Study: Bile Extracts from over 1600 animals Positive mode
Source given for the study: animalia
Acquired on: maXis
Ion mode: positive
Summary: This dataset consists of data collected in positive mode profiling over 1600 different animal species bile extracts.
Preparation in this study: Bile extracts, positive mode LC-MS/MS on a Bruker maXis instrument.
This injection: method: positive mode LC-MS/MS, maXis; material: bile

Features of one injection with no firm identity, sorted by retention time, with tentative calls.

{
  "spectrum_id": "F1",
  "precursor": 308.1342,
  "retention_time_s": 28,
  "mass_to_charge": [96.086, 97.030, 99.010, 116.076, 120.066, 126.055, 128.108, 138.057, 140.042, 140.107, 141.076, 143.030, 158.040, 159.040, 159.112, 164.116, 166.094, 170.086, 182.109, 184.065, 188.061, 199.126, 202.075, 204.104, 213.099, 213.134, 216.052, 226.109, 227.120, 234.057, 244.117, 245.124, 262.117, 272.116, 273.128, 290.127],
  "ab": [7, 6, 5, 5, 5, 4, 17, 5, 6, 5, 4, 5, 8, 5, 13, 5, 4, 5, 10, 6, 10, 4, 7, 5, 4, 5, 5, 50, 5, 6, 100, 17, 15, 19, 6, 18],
  "ion": ["", "", "", "", "C4H10NO3+", "C6H8NO2+", "C7H14NO+", "", "", "C8H14NO+", "", "", "", "", "", "", "", "", "", "", "", "", "", "", "", "", "", "C11H16NO4+", "", "", "C11H18NO5+", "", "", "", "", ""]
}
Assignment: Best ion formula, uncertain: C12H22NO8+. (p = 0.56)

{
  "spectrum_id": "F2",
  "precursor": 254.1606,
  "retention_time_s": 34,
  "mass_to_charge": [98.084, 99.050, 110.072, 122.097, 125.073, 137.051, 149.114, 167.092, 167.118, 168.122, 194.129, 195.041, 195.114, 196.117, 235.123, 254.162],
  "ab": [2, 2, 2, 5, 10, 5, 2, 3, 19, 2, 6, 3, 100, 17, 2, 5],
  "ion": ["", "", "", "C8H12N+", "", "", "", "", "C9H15N2O+", "", "C10H16N3O+", "", "C10H15N2O2+", "", "", "precursor"]
}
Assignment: [M+H]+ of C11H19N5O2; a weak lead is Verpacamide A, NC(N)=NCCCC1NC(=O)C2CCCN2C1=O or something close to it. (p = 0.66).
Chance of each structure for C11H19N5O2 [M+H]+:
- Verpacamide A, NC(N)=NCCCC1NC(=O)C2CCCN2C1=O: 0.66
- other: 0.34

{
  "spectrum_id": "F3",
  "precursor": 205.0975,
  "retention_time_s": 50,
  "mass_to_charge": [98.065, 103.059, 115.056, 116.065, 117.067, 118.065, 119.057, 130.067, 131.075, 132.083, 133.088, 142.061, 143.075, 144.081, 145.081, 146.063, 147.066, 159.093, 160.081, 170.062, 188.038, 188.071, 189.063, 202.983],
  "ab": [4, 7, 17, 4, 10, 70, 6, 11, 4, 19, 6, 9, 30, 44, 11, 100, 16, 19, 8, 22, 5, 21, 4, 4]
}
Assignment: Best ion formula, uncertain: C11H13N2O2+. A better scan would help confirm this. Much of the strong signal is not assigned to this ion.

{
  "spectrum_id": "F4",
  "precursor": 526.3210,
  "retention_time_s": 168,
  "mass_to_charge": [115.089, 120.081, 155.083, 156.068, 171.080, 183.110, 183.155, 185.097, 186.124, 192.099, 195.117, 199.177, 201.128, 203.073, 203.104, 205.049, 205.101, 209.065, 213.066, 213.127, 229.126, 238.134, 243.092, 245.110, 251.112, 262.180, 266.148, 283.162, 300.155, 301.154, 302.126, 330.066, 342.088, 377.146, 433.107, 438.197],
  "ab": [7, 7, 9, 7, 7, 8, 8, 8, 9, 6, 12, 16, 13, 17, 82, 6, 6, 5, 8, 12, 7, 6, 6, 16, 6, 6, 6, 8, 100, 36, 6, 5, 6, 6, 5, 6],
  "ion": ["", "C8H10N+", "", "", "C12H11O+", "C4H15N4O4+", "", "C13H13O+", "C8H16N3O2+", "C6H14N3O4+", "C15H15+", "", "C14H17O+", "C15H9N+•", "C8H15N2O4+", "", "C16H13+", "C7H13O7+", "C12H9N2O2+", "C15H17O+", "", "C15H16N3+", "C17H11N2+", "C5H17N4O7+", "", "C16H24NO2+", "", "C9H23N4O6+", "C13H22N3O5+", "C14H23NO6+•", "C13H20NO7+", "", "", "", "", ""]
}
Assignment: Best ion formula, uncertain: C25H44N5O7+. A better scan would help confirm this. (p = 0.58)

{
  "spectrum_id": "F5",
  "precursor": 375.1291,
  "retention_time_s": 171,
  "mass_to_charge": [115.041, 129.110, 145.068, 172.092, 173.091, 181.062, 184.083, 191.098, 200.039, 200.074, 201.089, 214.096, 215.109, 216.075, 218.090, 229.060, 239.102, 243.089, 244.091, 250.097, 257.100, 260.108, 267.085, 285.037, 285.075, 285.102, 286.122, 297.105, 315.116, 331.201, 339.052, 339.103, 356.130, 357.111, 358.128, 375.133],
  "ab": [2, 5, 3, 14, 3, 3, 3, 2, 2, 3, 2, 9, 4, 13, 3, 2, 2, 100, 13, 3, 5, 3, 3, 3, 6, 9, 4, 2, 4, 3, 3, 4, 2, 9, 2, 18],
  "ion": ["", "", "", "", "", "", "", "", "", "", "", "", "", "C8H12N2O5+•", "", "", "", "C12H11N4O2+", "", "", "", "", "", "", "", "", "", "", "", "", "", "", "", "", "", "precursor"]
}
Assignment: Best ion formula, uncertain: C17H19N4O6+. (p = 0.54).
Chance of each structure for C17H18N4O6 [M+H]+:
- 1-(a-ribofuranosyl)-lumichrome, Cc1cc2nc3c(=O)[nH]c(=O)n(C4OC(CO)C(O)C4O)c3nc2cc1C: 0.21
- Vitamin B2 aldehyde, Cc1cc2nc3c(=O)[nH]c(=O)nc-3n(CC(O)C(O)C(O)C=O)c2cc1C: 0.09
- Cc1cc2nc3c(=O)n(C4OC(CO)C(O)C4O)c(=O)nc-3[nH]c2cc1C (in silico): 0.03
- other: 0.67

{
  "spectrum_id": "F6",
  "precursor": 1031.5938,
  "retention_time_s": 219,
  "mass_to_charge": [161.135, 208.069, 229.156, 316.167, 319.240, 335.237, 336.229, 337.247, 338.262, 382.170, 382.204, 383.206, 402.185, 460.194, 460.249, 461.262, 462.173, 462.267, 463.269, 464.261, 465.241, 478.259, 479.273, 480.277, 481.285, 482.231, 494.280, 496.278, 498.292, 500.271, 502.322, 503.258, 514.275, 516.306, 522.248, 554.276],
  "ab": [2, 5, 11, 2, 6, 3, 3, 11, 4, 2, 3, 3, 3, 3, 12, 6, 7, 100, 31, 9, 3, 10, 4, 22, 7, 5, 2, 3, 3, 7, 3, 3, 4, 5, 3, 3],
  "ion": ["", "", "C11H21N2O3+", "", "", "", "", "C19H33N2O3+", "", "", "", "", "", "", "C29H34NO4+", "", "", "", "", "", "", "", "", "", "", "", "", "", "", "", "", "", "C36H36NO2+", "", "", ""]
}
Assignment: Best ion formula, uncertain: C52H91N2O14S2+. A better scan would help confirm this. (p = 0.88)

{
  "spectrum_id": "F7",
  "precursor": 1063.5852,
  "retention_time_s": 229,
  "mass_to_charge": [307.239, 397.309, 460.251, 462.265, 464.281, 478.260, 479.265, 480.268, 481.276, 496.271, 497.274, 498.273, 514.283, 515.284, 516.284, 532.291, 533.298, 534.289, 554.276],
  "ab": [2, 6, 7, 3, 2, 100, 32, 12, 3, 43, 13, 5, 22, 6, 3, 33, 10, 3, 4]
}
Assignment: Ion C52H91N2O16S2+, likely [2M+H]+ of C26H45NO8S; structure open. Another ion of the same compound would help confirm this. (p = 0.80)

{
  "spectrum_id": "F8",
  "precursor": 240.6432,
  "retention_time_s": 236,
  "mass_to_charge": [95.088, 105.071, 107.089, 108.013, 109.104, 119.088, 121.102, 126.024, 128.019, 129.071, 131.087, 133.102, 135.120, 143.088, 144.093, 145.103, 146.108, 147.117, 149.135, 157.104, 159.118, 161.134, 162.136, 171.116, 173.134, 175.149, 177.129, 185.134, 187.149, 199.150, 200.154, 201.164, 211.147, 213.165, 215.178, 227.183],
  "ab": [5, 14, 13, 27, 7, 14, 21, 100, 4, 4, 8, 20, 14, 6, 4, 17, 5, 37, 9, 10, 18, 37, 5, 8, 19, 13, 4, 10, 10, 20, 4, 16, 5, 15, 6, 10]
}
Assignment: Formula: undetermined. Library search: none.

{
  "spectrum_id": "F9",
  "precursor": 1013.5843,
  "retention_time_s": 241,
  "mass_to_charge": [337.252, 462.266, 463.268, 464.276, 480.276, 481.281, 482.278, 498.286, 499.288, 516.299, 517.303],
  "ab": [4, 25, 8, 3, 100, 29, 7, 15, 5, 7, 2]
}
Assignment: Best ion formula, uncertain: C52H89N2O13S2+. Another ion of the same compound would help confirm this. (p = 0.86)

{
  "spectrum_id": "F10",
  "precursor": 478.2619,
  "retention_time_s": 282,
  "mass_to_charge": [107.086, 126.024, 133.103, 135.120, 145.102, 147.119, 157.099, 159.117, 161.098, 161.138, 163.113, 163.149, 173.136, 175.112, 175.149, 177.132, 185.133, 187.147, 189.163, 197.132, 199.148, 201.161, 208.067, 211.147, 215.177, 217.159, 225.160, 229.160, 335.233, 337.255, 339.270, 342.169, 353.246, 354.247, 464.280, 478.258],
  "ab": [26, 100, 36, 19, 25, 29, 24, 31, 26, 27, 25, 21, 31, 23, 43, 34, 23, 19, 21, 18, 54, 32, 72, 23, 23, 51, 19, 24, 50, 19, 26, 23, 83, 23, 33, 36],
  "ion": ["C8H11+", "", "C10H13+", "", "C11H13+", "", "", "C12H15+", "", "", "C11H15O+", "C12H19+", "C10H21S+", "C12H15O+", "C13H19+", "C9H21OS+", "C14H17+", "C14H19+", "C14H21+", "C15H17+", "C15H19+", "", "", "", "", "C15H21O+", "", "C16H21O+", "", "", "C24H35O+", "C20H24NO4+", "C24H33O2+", "C20H36NO2S+", "", "precursor"]
}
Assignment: Best ion formula, uncertain: C26H40NO5S+. A better scan would help confirm this. (p = 0.83)

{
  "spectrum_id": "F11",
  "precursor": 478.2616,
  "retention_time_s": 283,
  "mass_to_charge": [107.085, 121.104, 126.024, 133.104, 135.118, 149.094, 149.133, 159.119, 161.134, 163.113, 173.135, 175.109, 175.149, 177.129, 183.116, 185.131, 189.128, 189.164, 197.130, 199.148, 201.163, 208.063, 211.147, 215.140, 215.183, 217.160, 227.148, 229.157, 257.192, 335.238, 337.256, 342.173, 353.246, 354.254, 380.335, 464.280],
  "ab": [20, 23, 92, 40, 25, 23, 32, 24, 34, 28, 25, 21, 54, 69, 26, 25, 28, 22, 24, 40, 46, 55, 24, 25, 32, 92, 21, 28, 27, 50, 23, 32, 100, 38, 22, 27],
  "ion": ["C8H11+", "", "", "", "C10H15+", "", "C11H17+", "C9H19S+", "C12H17+", "C11H15O+", "C10H21S+", "", "C13H19+", "", "C14H15+", "", "C13H17O+", "C14H21+", "", "C15H19+", "", "C7H14NO4S+", "", "", "C13H27S+", "C15H21O+", "C13H23OS+", "", "C18H25O+", "C24H31O+", "", "", "C24H33O2+", "C24H34O2+•", "", ""]
}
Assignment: Ion C26H40NO5S+, likely [M+H]+ of C26H39NO5S; structure open. (p = 0.87).
Chance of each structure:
- CC(CCC(=O)NCCS(=O)(=O)O)C1CCC2C3C=CC4=CC(=O)CCC4(C)C3CCC12C as [M+H]+ (in silico): 0.17
- CC(CCC(=O)NCCS(=O)(=O)O)C1CCC2C3C(O)CC4=CC(=O)CCC4(C)C3CCC12C as [M+H-H2O]+: 0.06
- other: 0.77

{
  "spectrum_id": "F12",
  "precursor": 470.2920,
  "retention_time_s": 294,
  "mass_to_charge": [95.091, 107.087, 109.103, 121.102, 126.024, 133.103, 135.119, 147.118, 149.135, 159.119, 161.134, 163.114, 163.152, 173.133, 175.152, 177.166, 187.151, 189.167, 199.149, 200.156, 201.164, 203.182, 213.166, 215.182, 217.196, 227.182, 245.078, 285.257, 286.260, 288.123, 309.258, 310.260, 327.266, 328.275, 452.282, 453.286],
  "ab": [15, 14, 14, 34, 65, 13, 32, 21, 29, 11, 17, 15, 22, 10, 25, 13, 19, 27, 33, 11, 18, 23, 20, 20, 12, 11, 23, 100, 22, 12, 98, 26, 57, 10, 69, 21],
  "ion": ["", "", "", "C9H13+", "", "", "", "C11H15+", "", "", "", "C8H19OS+", "", "C13H17+", "C10H23S+", "", "C11H23S+", "C11H25S+", "C15H19+", "C15H20+•", "C15H21+", "C12H27S+", "", "C13H27S+", "C16H25+", "C14H27S+", "", "C21H33+", "", "", "C23H33+", "", "", "C23H36O+•", "C25H42NO4S+", ""]
}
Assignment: Ion C25H44NO5S+, likely [M+H]+ of C25H43NO5S; structure open. (p = 0.88).
Chance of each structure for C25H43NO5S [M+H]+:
- CC(CC(=O)NCCS(=O)(=O)O)C1CCC2C3CCC4CC(O)CCC4(C)C3CCC12C (in silico): 0.17
- CC12CCC3C(C(O)CC4CCCCC43C)C1CCC2CCCC(=O)NCCS(=O)(=O)O: 0.03
- other: 0.80

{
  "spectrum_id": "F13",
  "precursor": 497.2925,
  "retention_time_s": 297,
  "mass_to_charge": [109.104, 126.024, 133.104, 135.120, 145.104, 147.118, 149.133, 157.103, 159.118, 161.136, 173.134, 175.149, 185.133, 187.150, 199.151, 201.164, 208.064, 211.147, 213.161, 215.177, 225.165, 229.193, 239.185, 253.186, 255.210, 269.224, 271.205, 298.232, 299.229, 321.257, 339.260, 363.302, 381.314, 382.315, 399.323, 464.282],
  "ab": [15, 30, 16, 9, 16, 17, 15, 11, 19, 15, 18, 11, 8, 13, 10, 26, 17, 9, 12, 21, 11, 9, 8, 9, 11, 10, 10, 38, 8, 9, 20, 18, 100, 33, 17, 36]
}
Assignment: Ion formula C27H45O6S+; adduct and structure open. A better scan would help confirm this. Much of the strong signal is not assigned to this ion.

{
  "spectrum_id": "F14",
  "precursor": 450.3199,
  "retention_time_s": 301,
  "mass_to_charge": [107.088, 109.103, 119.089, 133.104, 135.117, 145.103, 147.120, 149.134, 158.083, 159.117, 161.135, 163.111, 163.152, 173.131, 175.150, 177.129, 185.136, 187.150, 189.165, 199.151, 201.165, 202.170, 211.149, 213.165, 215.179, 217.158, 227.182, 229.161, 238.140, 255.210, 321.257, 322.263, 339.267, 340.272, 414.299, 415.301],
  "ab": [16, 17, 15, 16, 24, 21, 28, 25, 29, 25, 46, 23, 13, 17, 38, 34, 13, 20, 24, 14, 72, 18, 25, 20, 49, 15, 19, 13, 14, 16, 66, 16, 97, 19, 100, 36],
  "ion": ["", "", "", "", "C10H15+", "", "", "", "", "C12H15+", "", "C11H15O+", "", "", "C13H19+", "C12H17O+", "", "", "C14H21+", "", "C15H21+", "", "C16H19+", "C16H21+", "C16H23+", "C15H21O+", "", "", "", "C19H27+", "C24H33+", "", "C24H35O+", "", "C26H40NO3+", ""]
}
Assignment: Likely Glycoursodeoxycholic acid, CC(CCC(=O)NCC(=O)O)C1CCC2C3C(O)CC4CC(O)CCC4(C)C3CCC12C (C26H43NO5, [M+H]+). Likely class: Steroids and steroid derivatives. (p = 0.83).
Chance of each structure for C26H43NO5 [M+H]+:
- Glycoursodeoxycholic acid, CC(CCC(=O)NCC(=O)O)C1CCC2C3C(O)CC4CC(O)CCC4(C)C3CCC12C: 0.83
- glycodeoxycholic acid, CC(CCC(=O)NCC(=O)O)C1CCC2C3CCC4CC(O)CCC4(C)C3CC(O)C12C: 0.03
- other: 0.14

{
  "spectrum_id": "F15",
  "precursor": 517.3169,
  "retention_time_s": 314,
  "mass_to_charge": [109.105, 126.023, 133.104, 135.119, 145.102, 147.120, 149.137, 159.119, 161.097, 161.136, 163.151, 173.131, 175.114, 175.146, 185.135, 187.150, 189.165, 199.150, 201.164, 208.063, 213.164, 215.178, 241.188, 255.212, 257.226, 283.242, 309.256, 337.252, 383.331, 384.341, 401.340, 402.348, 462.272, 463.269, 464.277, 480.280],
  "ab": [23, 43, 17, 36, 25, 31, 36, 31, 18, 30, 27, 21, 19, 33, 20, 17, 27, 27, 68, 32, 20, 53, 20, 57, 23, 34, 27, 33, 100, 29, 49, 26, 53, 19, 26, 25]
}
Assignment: Ion formula C27H49O7S+; adduct and structure open. A better scan would help confirm this.

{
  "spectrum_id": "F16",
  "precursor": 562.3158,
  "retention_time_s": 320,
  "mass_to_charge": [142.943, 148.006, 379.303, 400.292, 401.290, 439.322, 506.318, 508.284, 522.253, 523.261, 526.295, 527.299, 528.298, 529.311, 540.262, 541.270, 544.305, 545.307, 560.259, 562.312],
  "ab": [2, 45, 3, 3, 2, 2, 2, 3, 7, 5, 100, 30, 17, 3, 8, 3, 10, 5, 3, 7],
  "ion": ["", "C4H6NO3S+", "", "", "", "", "", "", "", "", "", "", "", "", "", "", "C29H47NNaO5S+", "", "", "precursor"]
}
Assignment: Best ion formula, uncertain: C29H49NNaO6S+. A better scan would help confirm this. (p = 0.77)
